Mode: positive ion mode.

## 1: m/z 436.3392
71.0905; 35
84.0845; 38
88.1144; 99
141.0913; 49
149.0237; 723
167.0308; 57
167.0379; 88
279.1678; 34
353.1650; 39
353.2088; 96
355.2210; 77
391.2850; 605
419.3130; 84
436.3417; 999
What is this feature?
Precursor loses NH3 to 419.3130, C2H7N to 391.2850. No confident formula. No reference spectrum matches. Eluted at 524 s.

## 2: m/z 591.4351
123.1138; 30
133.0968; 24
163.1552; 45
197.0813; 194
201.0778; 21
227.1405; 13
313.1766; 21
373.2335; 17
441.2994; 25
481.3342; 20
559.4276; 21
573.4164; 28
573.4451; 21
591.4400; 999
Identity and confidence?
By mass alone: 163.1552 C6H19N4O+, 133.0968 C5H13N2O2+. No confident formula. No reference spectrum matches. Eluted at 592 s.

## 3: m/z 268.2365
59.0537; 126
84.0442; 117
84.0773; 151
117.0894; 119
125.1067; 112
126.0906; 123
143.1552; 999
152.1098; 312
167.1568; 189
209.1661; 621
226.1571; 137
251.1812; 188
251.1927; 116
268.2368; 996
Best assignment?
By mass alone: 143.1552 C8H19N2+, 125.1067 C7H13N2+, 84.0442 C4H6NO+. No confident formula. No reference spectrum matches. Eluted at 589 s.

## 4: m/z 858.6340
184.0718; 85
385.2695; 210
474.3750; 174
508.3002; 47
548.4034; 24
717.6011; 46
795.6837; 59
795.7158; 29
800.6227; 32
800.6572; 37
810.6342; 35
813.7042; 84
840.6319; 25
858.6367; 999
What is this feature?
Ion formula probably C51H89NO7P+. Eluted at 497 s.

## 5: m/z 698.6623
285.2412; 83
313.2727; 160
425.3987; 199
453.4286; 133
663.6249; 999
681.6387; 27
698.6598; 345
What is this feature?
The ion is C43H88NO5+. Eluted at 577 s.

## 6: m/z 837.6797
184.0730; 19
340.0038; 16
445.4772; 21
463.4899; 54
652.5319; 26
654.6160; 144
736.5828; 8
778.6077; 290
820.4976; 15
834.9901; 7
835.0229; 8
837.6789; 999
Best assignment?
Likely the lipid SM 42:1;O2 (C47H95N2O6P, [M+Na]+). Eluted at 585 s.
Annotated peaks: 463.4899 C32H63O+; 778.6077 C44H86NNaO6P+; 837.6789 C47H95N2NaO6P+ (precursor)

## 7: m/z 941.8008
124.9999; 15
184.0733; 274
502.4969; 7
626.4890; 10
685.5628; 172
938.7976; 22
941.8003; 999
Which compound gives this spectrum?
Tentatively CCCCCCCCCCCCC=CC(OC(=O)CCCCCCCCCCCCCCC)C(COP(=O)([O-])OCC[N+](C)(C)C)NC(=O)CCCCCCCCCCCCCCCC or a related isomer (C55H109N2O7P, [M+H]+). Likely class: Sphingolipids. Eluted at 548 s.
Annotated peaks: 124.9999 C2H6O4P+; 685.5628 C39H78N2O5P+; 941.8003 C55H110N2O7P+ (precursor)

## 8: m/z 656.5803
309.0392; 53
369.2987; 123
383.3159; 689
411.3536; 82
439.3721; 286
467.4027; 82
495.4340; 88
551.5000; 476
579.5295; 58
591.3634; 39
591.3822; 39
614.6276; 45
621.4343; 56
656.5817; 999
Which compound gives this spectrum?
The ion is C39H78NO6+. This scan alone may not settle the call. Eluted at 528 s.

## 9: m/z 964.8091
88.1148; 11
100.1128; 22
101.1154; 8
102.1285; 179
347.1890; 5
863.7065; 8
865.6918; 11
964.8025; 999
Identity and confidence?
By mass alone: 102.1285 C6H16N+, 100.1128 C6H14N+. No confident formula. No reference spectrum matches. Eluted at 599 s.

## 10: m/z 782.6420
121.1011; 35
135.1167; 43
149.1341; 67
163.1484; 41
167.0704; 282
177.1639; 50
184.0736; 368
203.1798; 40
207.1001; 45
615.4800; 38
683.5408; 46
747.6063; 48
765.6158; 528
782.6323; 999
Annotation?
Precursor loses NH3 to 765.6158. By mass alone: 163.1484 C12H19+, 135.1167 C10H15+, 121.1011 C9H13+. No confident formula. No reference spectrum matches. Eluted at 557 s.

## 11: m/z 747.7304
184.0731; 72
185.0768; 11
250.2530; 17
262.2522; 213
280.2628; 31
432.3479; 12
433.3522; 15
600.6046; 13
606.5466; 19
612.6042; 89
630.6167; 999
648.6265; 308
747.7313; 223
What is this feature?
Tentative formulas, best first: C48H95N2O3+, score 0.75. Top candidate: [M+H]+ of C48H94N2O3. If C48H95N2O3+: fragment formulas: 648.6265 C42H82NO3+, 630.6167 C42H80NO2+, 262.2522 C18H32N+. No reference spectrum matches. Eluted at 516 s.

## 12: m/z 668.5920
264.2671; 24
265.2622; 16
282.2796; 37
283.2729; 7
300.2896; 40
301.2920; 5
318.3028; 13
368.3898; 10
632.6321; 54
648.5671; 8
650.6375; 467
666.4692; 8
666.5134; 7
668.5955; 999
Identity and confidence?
The ion is C42H79NNaO3+. This ion alone may not settle the call. Eluted at 488 s.

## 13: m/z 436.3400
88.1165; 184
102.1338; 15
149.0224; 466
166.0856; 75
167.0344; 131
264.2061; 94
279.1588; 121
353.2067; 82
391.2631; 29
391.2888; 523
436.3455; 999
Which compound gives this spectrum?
Ion C26H46NO4+, likely [M+NH4]+ of C26H42O4; structure open. Eluted at 585 s.

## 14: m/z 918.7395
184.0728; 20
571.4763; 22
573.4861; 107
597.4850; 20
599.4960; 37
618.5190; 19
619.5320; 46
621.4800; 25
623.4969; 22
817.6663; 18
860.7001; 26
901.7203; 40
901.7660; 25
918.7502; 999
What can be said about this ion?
Ion formula probably C59H98NO6+. The selected precursor is its M+2 isotope peak. Eluted at 583 s.

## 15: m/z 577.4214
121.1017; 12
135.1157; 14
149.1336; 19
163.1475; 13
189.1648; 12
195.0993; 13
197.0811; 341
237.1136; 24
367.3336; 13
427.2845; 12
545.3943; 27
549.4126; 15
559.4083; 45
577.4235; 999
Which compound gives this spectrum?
Tentative formulas, best first: C33H57N2O6+, score 0.71. Top candidate: [M+H]+ of C33H56N2O6. If C33H57N2O6+: peaks explained: 559.4083 C33H55N2O5+, 545.3943 C32H53N2O5+, 237.1136 C13H17O4+, 197.0811 C10H13O4+, 149.1336 C11H17+. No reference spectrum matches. Eluted at 563 s.

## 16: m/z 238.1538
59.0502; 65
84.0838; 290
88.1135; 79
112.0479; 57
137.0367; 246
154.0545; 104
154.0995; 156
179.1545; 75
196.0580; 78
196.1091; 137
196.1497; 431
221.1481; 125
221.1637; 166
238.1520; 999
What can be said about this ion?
By mass alone: 59.0502 C3H7O+. No confident formula. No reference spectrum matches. Eluted at 559 s.

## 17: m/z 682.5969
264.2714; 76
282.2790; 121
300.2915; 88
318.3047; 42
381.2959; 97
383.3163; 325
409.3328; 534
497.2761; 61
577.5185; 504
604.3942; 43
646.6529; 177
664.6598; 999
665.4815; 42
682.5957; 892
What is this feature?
The ion is C41H80NO6+. Likely class: Glycerolipids. This scan alone may not settle the call. Eluted at 531 s.
Annotated peaks: 282.2790 C18H36NO+; 300.2915 C18H38NO2+; 383.3163 C23H43O4+; 409.3328 C25H45O4+; 577.5185 C37H69O4+; 682.5957 C41H80NO6+ (precursor)

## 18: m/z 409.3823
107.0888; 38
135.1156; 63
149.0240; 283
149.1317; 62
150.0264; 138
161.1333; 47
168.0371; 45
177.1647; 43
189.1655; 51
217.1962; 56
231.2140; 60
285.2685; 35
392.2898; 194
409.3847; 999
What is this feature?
By mass alone: 161.1333 C12H17+. No confident formula. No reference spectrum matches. Eluted at 597 s.

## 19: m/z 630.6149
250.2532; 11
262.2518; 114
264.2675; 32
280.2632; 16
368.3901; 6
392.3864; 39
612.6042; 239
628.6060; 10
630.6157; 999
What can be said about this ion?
Ion formula probably C42H80NO2+. Eluted at 577 s.

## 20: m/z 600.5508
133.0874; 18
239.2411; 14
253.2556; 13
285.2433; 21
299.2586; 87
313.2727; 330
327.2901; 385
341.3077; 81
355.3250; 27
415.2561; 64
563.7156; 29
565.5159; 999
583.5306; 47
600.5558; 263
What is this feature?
Ion formula probably C36H74NO5+. This scan alone may not settle the call. Eluted at 487 s.

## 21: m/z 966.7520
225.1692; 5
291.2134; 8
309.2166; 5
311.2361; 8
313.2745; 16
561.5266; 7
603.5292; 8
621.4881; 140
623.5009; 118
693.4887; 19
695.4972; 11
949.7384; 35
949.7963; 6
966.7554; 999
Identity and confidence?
Ion formula probably C63H100NO6+. Eluted at 586 s.
Annotated peaks: 311.2361 C22H31O+; 313.2745 C19H37O3+; 561.5266 C37H69O3+; 621.4881 C41H65O4+; 623.5009 C41H67O4+; 693.4887 C47H65O4+; 966.7554 C63H100NO6+ (precursor)

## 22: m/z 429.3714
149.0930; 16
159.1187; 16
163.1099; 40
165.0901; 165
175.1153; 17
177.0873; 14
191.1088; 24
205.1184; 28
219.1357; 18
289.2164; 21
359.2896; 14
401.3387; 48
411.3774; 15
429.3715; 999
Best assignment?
Ion formula probably C29H49O2+. This scan alone may not settle the call. Eluted at 546 s.

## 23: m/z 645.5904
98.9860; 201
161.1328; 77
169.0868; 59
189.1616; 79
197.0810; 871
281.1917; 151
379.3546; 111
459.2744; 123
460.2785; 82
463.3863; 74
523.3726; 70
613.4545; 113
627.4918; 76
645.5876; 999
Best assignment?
By mass alone: 161.1328 C12H17+. No confident formula. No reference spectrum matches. Eluted at 554 s.

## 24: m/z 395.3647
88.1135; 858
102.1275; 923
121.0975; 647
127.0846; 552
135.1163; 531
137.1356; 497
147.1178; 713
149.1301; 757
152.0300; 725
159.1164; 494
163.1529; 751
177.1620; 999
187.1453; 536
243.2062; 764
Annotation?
By mass alone: 159.1164 C12H15+, 147.1178 C11H15+, 135.1163 C10H15+, 102.1275 C6H16N+. No confident formula. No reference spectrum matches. Eluted at 595 s.

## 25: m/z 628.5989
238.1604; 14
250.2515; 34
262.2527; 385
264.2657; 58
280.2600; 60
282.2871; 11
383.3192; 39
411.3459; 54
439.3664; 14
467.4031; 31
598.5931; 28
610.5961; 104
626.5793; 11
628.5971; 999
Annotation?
Tentative formulas, best first: C42H78NO2+, score 0.56. If C42H78NO2+: fragment formulas: 610.5961 C42H76NO+, 598.5931 C41H76NO+, 262.2527 C18H32N+. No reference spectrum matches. Eluted at 615 s.

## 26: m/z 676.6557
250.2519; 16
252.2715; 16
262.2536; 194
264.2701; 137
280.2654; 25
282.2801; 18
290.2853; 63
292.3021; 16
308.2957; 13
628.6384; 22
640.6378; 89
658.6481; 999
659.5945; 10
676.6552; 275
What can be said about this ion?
Tentatively the lipid Cer 44:2;O2 (C44H85NO3, [M+H]+). Eluted at 534 s.
Annotated peaks: 262.2536 C18H32N+; 264.2701 C18H34N+; 290.2853 C20H36N+; 640.6378 C44H82NO+; 658.6481 C44H84NO2+; 676.6552 C44H86NO3+ (precursor)

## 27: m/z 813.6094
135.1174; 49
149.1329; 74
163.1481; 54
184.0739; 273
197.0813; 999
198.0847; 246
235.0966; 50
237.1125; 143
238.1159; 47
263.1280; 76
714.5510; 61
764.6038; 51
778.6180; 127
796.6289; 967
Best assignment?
By mass alone: 163.1481 C12H19+, 149.1329 C11H17+. No confident formula. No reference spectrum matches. Eluted at 557 s.

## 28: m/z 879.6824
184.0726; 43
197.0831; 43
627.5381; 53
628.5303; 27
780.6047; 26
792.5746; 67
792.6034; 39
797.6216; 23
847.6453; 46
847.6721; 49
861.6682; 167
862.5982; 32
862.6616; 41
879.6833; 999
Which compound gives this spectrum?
Precursor loses NH3 to 862.6616. No confident formula. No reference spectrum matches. Eluted at 550 s.

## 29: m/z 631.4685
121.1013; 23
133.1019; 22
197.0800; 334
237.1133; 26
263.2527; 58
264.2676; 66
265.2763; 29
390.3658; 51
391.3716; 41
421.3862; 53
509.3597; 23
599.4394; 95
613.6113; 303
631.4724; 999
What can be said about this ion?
By mass alone: 133.1019 C10H13+, 121.1013 C9H13+. No confident formula. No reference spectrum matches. Eluted at 570 s.

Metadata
Organism: Mus musculus
Study design: Lipidomics of plasma, kidney, sciatic nerve and retina from control (db/m) and diabetic (db/db) mice. The study compares diabetic with control animals within each tissue to look at microvascular complications.
Sample metadata: material: kidney; genotype: db/m; enos background: +/+; health: control
Data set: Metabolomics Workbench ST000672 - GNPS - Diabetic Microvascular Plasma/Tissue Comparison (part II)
